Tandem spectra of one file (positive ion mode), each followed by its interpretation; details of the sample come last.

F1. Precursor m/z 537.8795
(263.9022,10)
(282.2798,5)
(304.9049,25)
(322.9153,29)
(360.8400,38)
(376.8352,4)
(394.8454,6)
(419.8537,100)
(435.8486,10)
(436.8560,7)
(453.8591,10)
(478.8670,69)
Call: Reads as inorganic or metal-containing ion. Confidence 0.80. Retention time: 26.1 min.

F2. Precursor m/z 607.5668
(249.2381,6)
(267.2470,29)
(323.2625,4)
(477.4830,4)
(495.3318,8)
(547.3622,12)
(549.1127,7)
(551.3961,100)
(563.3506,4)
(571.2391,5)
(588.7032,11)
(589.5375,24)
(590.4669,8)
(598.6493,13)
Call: The ion is C39H75O4+. A better scan would help confirm this. Retention time: 25.2 min.

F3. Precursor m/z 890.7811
(91.0542,24) C7H7+
(93.0699,21) C7H9+
(95.0856,43) C7H11+
(105.0700,19) C8H9+
(107.0857,19) C8H11+
(109.1014,29) C8H13+
(119.0858,21) C9H11+
(121.1016,33) C9H13+
(123.1172,17) C9H15+
(131.0859,19) C10H11+
(133.1014,19) C10H13+
(135.1174,27) C10H15+
(147.1174,25) C11H15+
(161.1329,17) C12H17+
(203.1802,15) C15H23+
(279.2325,24) C18H31O2+
(311.2593,16) C19H35O3+
(315.1942,100)
(316.1974,24)
(317.2097,52)
(545.4583,15) C35H61O4+
(569.4580,20)
(571.4741,21)
(575.5045,15) C37H67O4+
(577.5206,87) C37H69O4+
(591.5002,88) C37H67O5+
(603.5369,24) C39H71O4+
(617.5156,63) C39H69O5+
Call: The ion is C55H104NO7+. Confidence 0.92. Retention time: 25.9 min.

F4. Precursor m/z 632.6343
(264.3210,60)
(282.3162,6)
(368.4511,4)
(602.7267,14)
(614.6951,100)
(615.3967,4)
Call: Ion formula probably C42H82NO2+. A better scan would help confirm this. Some main peaks are unassigned, so the spectrum may be mixed. Retention time: 25.5 min.

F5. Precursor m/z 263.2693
(132.1387,100) C7H18NO+
Call: Ion formula probably C14H35N2O2+. Confidence 0.74. Retention time: 26.1 min.

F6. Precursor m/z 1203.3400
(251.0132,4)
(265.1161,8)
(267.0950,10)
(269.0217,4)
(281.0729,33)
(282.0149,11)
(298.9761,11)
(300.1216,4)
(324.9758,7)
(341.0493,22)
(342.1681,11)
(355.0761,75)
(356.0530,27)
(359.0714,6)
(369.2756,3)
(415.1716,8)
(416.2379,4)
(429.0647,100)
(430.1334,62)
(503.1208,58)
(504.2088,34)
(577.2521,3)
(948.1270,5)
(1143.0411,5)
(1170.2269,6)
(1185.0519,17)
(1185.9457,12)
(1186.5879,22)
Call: Reads as siloxane background ion. A better scan would help confirm this. Confidence 0.93. Retention time: 25.9 min.

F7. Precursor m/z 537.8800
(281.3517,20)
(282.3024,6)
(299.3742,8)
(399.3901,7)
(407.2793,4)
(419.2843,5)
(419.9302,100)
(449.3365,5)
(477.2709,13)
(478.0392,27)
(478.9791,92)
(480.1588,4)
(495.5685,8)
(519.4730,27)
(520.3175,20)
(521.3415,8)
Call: Reads as inorganic or metal-containing ion. A better scan would help confirm this. Confidence 0.78. Retention time: 25.7 min.

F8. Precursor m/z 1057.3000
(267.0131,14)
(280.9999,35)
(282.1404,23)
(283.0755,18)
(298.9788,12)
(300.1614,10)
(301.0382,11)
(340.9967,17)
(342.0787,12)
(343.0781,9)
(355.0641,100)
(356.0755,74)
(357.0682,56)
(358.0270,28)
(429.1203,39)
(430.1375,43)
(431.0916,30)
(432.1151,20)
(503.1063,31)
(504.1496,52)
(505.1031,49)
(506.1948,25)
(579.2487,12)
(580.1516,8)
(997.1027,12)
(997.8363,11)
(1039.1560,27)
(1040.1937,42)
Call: Reads as siloxane background ion. A better scan would help confirm this. Confidence 0.93. Retention time: 25.2 min.

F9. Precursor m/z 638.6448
(266.2851,16) C18H36N+
(283.2641,33) C18H35O2+
(284.2957,32) C18H38NO+
(302.3062,7) C18H40NO2+
(311.2953,33) C20H39O2+
(354.3741,16) C23H48NO+
(602.6260,7) C41H80NO+ (loss of 2 H2O)
(620.6357,100) C41H82NO2+ (loss of H2O)
Call: Likely the lipid Cer 41:0;O2 (C41H83NO3, [M+H]+). Confidence 0.80. Retention time: 25.2 min.

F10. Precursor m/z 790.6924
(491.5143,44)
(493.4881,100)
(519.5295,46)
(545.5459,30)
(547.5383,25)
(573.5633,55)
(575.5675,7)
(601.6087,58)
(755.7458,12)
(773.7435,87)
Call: The ion is C49H92NO6+. A better scan would help confirm this. Retention time: 26.1 min.

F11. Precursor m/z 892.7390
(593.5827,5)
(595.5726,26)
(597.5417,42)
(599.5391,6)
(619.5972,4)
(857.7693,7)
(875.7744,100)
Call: Ion formula probably C57H98NO6+. A better scan would help confirm this. Some main peaks are unassigned, so the spectrum may be mixed. Retention time: 26.1 min.

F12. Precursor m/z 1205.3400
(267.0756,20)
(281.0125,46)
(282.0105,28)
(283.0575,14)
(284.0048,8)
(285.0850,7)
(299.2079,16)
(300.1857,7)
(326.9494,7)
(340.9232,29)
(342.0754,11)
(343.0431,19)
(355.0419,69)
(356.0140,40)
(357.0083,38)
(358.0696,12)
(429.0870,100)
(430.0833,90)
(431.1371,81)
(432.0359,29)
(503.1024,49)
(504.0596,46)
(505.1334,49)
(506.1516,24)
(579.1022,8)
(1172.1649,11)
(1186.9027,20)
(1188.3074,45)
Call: Reads as siloxane background ion. A better scan would help confirm this. Confidence 0.91. Retention time: 25.9 min.

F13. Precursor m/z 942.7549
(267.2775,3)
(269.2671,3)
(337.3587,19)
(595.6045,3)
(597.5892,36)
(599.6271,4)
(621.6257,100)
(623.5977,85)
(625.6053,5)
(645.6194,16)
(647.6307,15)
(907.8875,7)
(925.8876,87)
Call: Ion formula probably C61H100NO6+. Retention time: 26.2 min.

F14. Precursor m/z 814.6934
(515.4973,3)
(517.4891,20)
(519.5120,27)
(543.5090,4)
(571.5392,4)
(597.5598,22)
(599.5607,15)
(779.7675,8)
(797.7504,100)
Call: The ion is C51H92NO6+. A better scan would help confirm this. Some main peaks are unassigned, so the spectrum may be mixed. Retention time: 25.8 min.

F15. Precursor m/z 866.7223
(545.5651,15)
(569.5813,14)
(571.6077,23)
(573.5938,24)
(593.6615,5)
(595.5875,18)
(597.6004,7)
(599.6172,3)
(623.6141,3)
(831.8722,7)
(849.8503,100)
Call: Ion formula probably C55H96NO6+. Some main peaks are unassigned, so the spectrum may be mixed. Retention time: 26.1 min.

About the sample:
MS platform: LTQ Velos ETD
Study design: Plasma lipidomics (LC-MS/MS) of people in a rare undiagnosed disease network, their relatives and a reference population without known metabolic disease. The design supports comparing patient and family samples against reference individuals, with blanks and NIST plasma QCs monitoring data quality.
Run type: pooled QC
Method: LC-MS/MS lipidomics positive mode
Title: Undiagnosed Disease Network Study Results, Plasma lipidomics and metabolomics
